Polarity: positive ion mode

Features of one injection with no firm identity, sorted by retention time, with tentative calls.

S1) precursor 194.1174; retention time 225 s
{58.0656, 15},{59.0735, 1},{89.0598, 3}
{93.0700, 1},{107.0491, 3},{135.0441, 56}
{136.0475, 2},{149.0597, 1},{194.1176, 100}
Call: Tentatively (4-carboxyphenyl)methyl-trimethylazanium, C[N+](C)(C)Cc1ccc(C(=O)O)cc1 (C11H16NO2, [M]+).
Candidates for C11H16NO2 [M]+, with the chance of each: (4-carboxyphenyl)methyl-trimethylazanium, C[N+](C)(C)Cc1ccc(C(=O)O)cc1 0.58 | (3-carboxyphenyl)methyl-trimethylazanium, C[N+](C)(C)Cc1cccc(C(=O)O)c1 0.06 | none of these 0.36
Peaks: m/z 194.1176 C11H16NO2+ precursor | m/z 135.0441 C8H7O2+ (loss of C3H9N) | m/z 107.0491 C7H7O+ (loss of C4H9NO) | m/z 58.0656 C3H8N+

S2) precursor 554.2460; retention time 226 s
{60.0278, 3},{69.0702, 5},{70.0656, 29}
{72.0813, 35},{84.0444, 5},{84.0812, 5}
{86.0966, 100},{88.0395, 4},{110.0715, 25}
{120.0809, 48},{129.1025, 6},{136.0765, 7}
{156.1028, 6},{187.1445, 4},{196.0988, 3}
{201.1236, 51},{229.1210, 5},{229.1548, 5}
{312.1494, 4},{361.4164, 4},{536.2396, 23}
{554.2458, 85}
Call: Fragments with one fitting formula: 156.1028 C8H14NO2+, 136.0765 C8H10NO+, 129.1025 C6H13N2O+, 120.0809 C8H10N+, 86.0966 C5H12N+, 84.0444 C4H6NO+, 72.0813 C4H10N+, 70.0656 C4H8N+. No formula scored well. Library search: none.

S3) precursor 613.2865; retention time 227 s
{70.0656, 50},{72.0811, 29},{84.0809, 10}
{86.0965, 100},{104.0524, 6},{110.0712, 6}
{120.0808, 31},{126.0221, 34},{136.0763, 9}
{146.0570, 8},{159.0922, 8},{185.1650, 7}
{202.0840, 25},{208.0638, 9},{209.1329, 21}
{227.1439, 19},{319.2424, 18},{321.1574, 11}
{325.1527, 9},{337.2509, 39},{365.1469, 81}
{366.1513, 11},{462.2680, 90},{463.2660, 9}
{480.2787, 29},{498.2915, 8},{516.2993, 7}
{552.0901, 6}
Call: Tentatively 3-Sulfocholyltaurine, CC(CCC(=O)NCCS(=O)(=O)O)C1CCC2C3C(O)CC4CC(OS(=O)(=O)O)CCC4(C)C3CC(O)C12C or a related isomer (C26H45NO10S2, [M+NH4]+). Likely class: Steroids and steroid derivatives.
Candidates for C26H45NO10S2 [M+NH4]+, with the chance of each: 3-Sulfocholyltaurine, CC(CCC(=O)NCCS(=O)(=O)O)C1CCC2C3C(O)CC4CC(OS(=O)(=O)O)CCC4(C)C3CC(O)C12C 0.39 | CC(CCC(=O)NCCS(=O)(=O)O)C1CCC2C3C(OS(=O)(=O)O)CC4CC(O)CCC4(C)C3CC(O)C12C 0.04 | none of these 0.57
Peaks: m/z 516.2993 C26H46NO7S+ (loss of H3NO3S) | m/z 498.2915 C23H48NO6S2+ | m/z 480.2787 C22H42NO10+ | m/z 462.2680 C22H40NO9+ | m/z 365.1469 C16H29O5S2+ | m/z 337.2509 C16H37N2O3S+ | m/z 227.1439 C16H19O+ | m/z 208.0638 C7H14NO4S+ | m/z 185.1650 C10H21N2O+ | m/z 159.0922 C10H11N2+ | m/z 136.0763 C8H10NO+ | m/z 126.0221 C2H8NO3S+ | m/z 120.0808 C8H10N+ | m/z 104.0524 C4H10NS+ | m/z 86.0965 C5H12N+ | m/z 84.0809 C5H10N+ | m/z 72.0811 C4H10N+ | m/z 70.0656 C4H8N+

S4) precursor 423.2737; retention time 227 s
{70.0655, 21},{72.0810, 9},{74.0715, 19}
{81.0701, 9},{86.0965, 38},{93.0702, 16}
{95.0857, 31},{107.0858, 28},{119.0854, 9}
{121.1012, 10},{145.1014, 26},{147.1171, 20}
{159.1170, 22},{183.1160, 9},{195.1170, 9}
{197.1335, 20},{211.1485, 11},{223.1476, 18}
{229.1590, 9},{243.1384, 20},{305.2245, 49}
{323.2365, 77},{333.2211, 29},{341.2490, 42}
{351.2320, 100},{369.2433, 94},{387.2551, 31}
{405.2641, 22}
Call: Precursor loses H2O to 405.2641, 3 H2O to 369.2433. Fragments with one fitting formula: 159.1170 C12H15+, 147.1171 C11H15+, 145.1014 C11H13+, 121.1012 C9H13+, 119.0854 C9H11+, 107.0858 C8H11+, 95.0857 C7H11+, 93.0702 C7H9+, 86.0965 C5H12N+, 81.0701 C6H9+, 74.0715 C2H8N3+, 72.0810 C4H10N+, 70.0655 C4H8N+. No formula scored well. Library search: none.

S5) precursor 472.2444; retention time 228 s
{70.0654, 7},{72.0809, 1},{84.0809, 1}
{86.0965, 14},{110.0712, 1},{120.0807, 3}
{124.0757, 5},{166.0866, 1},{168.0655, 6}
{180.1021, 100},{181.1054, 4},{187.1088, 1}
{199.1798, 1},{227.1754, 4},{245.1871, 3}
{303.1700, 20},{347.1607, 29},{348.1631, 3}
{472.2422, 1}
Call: Ion formula probably C25H34N3O6+. Another ion of the same compound would help confirm this.
Peaks: m/z 472.2422 C25H34N3O6+ precursor | m/z 347.1607 C18H23N2O5+ | m/z 303.1700 C17H23N2O3+ | m/z 180.1021 C10H14NO2+ | m/z 168.0655 C8H10NO3+ | m/z 124.0757 C7H10NO+ | m/z 86.0965 C5H12N+ | m/z 70.0654 C4H8N+

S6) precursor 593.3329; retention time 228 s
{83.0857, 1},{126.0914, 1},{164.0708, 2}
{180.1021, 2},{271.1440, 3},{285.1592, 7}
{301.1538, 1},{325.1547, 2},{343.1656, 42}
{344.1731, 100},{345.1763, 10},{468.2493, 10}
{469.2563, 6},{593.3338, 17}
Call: Likely formula C33H44N4O6 ([M+H]+, ion C33H45N4O6+). Likely class: Tetrapyrroles and derivatives.
Candidates for C33H44N4O6 [M+H]+, with the chance of each: CCC1=C(C)C(Cc2[nH]c(C=C3N=C(CC4NC(=O)C(C)C4CC)C(C)=C3CCC(=O)O)c(CCC(=O)O)c2C)NC1=O (in silico) 0.16 | none of these 0.84
Peaks: m/z 593.3338 C33H45N4O6+ precursor | m/z 468.2493 C26H34N3O5+ | m/z 344.1731 C19H24N2O4+• | m/z 343.1656 C19H23N2O4+ | m/z 285.1592 C17H21N2O2+

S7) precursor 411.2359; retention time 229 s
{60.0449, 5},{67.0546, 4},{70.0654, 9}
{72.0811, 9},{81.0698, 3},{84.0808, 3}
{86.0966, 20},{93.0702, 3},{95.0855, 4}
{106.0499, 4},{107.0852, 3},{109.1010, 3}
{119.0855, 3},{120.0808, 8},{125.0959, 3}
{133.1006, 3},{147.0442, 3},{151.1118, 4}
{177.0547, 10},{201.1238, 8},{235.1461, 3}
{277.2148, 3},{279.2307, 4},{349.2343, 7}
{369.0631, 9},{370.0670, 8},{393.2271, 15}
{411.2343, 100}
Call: Precursor loses H2O to 393.2271. Fragments with one fitting formula: 133.1006 C10H13+, 120.0808 C8H10N+, 119.0855 C9H11+, 109.1010 C8H13+, 107.0852 C8H11+, 106.0499 C3H8NO3+, 95.0855 C7H11+, 93.0702 C7H9+, 86.0966 C5H12N+, 84.0808 C5H10N+, 81.0698 C6H9+, 72.0811 C4H10N+, 70.0654 C4H8N+, 67.0546 C5H7+, 60.0449 C2H6NO+. No formula scored well. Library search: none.

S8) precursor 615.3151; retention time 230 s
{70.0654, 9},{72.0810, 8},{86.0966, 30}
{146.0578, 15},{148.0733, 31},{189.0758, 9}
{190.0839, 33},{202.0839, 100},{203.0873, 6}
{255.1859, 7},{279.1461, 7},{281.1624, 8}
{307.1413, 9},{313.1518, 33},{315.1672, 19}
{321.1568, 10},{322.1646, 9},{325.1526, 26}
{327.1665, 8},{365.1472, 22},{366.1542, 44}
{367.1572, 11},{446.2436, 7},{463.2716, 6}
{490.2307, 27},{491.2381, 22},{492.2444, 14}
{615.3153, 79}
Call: Tentatively Urobilinogen, CCC1=C(C)C(Cc2[nH]c(Cc3[nH]c(CC4NC(=O)C(C)=C4CC)c(C)c3CCC(=O)O)c(CCC(=O)O)c2C)NC1=O (C33H44N4O6, [M+Na]+). Likely class: Tetrapyrroles and derivatives.
Candidates for C33H44N4O6 [M+Na]+, with the chance of each: Urobilinogen, CCC1=C(C)C(Cc2[nH]c(Cc3[nH]c(CC4NC(=O)C(C)=C4CC)c(C)c3CCC(=O)O)c(CCC(=O)O)c2C)NC1=O 0.64 | CCC1=C(C)C(Cc2[nH]c(Cc3[nH]c(CC4NC(=O)C(CC)=C4C)c(C)c3CCC(=O)O)c(CCC(=O)O)c2C)NC1=O 0.04 | none of these 0.32
Peaks: m/z 615.3153 C33H44N4NaO6+ precursor | m/z 491.2381 C26H34N3NaO5+• | m/z 490.2307 C26H33N3NaO5+ | m/z 255.1859 C17H23N2+ | m/z 202.0839 C10H13NNaO2+ | m/z 190.0839 C9H13NNaO2+ | m/z 148.0733 C7H11NNaO+ | m/z 146.0578 C7H9NNaO+ | m/z 86.0966 C5H12N+ | m/z 72.0810 C4H10N+ | m/z 70.0654 C4H8N+
